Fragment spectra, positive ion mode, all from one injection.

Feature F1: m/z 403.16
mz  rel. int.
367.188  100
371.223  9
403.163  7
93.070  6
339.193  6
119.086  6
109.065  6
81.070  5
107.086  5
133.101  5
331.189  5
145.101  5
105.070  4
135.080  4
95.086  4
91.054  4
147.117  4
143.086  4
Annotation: Low-mass fragments fit 119.086 C9H11+, 93.070 C7H9+. tR 635 s.

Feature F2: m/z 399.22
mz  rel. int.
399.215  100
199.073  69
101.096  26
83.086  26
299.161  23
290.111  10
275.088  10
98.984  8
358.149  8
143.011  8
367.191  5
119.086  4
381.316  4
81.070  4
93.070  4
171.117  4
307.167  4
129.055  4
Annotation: Low-mass fragments fit 171.117 C13H15+, 119.086 C9H11+, 93.070 C7H9+, 83.086 C6H11+, 81.070 C6H9+. tR 626 s.

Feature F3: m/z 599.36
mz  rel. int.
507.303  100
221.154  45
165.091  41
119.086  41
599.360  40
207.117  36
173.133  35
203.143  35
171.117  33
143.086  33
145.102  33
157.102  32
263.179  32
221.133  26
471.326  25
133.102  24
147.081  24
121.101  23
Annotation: Low-mass fragments fit 173.133 C13H17+, 171.117 C13H15+, 143.086 C11H11+, 133.102 C10H13+, 121.101 C9H13+, 119.086 C9H11+. tR 645 s.

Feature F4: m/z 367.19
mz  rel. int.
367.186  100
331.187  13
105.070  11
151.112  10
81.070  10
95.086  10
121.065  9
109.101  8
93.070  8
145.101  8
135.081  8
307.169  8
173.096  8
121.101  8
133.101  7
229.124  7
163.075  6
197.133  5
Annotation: Low-mass fragments fit 133.101 C10H13+, 121.101 C9H13+, 109.101 C8H13+, 105.070 C8H9+, 95.086 C7H11+, 93.070 C7H9+, 81.070 C6H9+. tR 629 s.

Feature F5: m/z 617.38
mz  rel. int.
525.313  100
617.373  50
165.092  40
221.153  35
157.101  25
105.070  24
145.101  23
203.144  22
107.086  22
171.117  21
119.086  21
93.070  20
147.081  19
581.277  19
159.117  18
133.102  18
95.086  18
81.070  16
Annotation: Low-mass fragments fit 171.117 C13H15+, 159.117 C12H15+, 133.102 C10H13+, 119.086 C9H11+, 107.086 C8H11+, 105.070 C8H9+, 95.086 C7H11+, 93.070 C7H9+, 81.070 C6H9+. tR 628 s.

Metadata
Source given for the study: environmental samples
Acquired on: Q Exactive
Material: seawater dissolved organic matter
Extract: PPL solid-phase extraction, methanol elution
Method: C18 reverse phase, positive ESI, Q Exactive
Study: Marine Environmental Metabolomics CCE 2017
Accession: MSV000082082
